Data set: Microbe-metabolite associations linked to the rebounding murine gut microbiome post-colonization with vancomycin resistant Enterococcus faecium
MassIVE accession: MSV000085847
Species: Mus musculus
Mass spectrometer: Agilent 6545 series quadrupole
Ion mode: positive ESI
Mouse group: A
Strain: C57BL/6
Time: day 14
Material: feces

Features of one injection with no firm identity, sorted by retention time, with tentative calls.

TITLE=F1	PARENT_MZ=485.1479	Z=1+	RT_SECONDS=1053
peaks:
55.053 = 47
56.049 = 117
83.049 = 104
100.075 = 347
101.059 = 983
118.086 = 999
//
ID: By mass alone: 118.086 C5H12NO2+, 101.059 C5H9O2+, 100.075 C5H10NO+. Tentative formulas, best first: C26H21N4O6+, score 0.12.

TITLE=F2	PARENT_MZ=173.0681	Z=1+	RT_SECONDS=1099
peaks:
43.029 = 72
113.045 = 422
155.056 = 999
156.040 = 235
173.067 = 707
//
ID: Mass differences fit NH3 to 156.040, H2O to 155.056, C2H4O2 to 113.045. Fragments: 156.040 C5H6N3O3+, 155.056 C5H7N4O2+. Ion C5H9N4O3+, likely [M+H]+ of C5H8N4O3; structure open. Confidence 0.89.

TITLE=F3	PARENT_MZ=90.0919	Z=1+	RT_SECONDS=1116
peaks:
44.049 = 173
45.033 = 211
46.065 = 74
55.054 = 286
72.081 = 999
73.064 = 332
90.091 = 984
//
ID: Mass differences fit NH3 to 73.064, H2O to 72.081, H2O + NH3 to 55.054, C2H7N to 45.033. Assigned ions: 73.064 C4H9O+, 72.081 C4H10N+, 55.054 C4H7+, 45.033 C2H5O+. [M+H]+ of C4H11NO; best candidate, uncertain: Dimethylethanolamine, CN(C)CCO. Confidence 0.55.
Possible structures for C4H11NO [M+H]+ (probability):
  Dimethylethanolamine, CN(C)CCO, p=0.55
  3-aminobutan-2-ol, CC(N)C(C)O, p=0.15
  something else, p=0.30

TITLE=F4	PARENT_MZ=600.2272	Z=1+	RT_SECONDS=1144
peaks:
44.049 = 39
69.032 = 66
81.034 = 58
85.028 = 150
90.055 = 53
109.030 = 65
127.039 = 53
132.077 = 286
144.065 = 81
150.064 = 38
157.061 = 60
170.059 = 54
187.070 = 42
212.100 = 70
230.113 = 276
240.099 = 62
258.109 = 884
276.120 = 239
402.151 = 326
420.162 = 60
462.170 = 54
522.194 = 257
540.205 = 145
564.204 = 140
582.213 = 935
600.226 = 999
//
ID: Mass differences fit H2O to 582.213. By mass alone: 157.061 C6H9N2O3+, 85.028 C4H5O2+, 81.034 C5H5O+. Tentative formulas, best first: C27H34N7O7S+, score 0.10.

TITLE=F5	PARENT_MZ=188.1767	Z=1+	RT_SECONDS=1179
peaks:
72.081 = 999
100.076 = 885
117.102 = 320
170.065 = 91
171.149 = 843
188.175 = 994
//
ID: Mass differences fit NH3 to 171.149. Fragment formulas: 171.149 C9H19N2O+, 117.102 C5H13N2O+, 100.076 C5H10NO+, 72.081 C4H10N+. [M+H]+ of C9H21N3O; probably N8-Acetylspermidine, CC(=O)NCCCCNCCCN or a near isomer. Class: Carboximidic acids and derivatives. Confidence 0.71.
Possible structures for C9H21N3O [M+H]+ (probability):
  N1-Acetylspermidine, CC(=O)NCCCNCCCCN, p=0.30
  N8-Acetylspermidine, CC(=O)NCCCCNCCCN, p=0.06
  something else, p=0.64

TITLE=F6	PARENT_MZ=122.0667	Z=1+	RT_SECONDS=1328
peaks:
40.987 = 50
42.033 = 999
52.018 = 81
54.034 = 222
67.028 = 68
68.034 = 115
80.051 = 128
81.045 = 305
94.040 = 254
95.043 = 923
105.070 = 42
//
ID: Mass differences fit 3 H2O to 68.034. By mass alone: 54.034 C3H4N+, 42.033 C2H4N+.

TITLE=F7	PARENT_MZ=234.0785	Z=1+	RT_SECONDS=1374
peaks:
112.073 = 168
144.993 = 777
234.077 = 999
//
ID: Fragment formulas: 144.993 C3H6NaO3S+, 112.073 C4H11NNaO+. Ion C7H17NNaO4S+, likely [M+Na]+ of C7H17NO4S; structure open. Class: Organic sulfonic acids and derivatives. Confidence 0.87.
Possible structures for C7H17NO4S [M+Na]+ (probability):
  C[N+](C)(CCO)CCCS(=O)(=O)[O-], p=0.50
  something else, p=0.50

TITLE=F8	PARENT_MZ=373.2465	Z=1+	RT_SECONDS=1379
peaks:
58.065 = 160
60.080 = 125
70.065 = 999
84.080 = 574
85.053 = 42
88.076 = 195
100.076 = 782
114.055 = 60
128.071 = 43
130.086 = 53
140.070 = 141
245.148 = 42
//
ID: Assigned ions: 100.076 C5H10NO+, 70.065 C4H8N+. Tentative composition C17H33N4O5+. Confidence 0.60.

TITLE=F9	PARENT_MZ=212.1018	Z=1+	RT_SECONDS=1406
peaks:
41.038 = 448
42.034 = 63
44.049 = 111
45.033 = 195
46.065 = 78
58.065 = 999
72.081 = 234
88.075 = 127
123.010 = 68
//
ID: By mass alone: 72.081 C4H10N+, 58.065 C3H8N+, 41.038 C3H5+. Tentative formulas, best first: C7H15N3NaO3+, score 0.10.

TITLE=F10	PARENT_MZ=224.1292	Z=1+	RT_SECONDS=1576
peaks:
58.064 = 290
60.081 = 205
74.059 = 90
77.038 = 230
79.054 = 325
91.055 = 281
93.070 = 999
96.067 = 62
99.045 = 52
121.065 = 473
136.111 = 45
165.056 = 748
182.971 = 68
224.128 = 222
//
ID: Ion formula C12H18NO3+; adduct and structure open. This scan alone may not settle the call. Confidence 0.97.

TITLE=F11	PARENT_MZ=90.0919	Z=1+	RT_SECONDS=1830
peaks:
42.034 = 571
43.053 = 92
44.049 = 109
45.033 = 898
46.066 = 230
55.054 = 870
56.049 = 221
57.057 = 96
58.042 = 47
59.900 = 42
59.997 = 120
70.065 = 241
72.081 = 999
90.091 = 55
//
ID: Mass differences fit H2O to 72.081, H2O + NH3 to 55.054, C2H7N to 45.033, C2H6O to 44.049. Main product ions: 72.081 C4H10N+, 55.054 C4H7+, 45.033 C2H5O+. [M+H]+ of C4H11NO; best candidate, uncertain: Dimethylethanolamine, CN(C)CCO. Confidence 0.57.
Possible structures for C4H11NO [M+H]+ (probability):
  Dimethylethanolamine, CN(C)CCO, p=0.57
  3-aminobutan-2-ol, CC(N)C(C)O, p=0.15
  something else, p=0.28
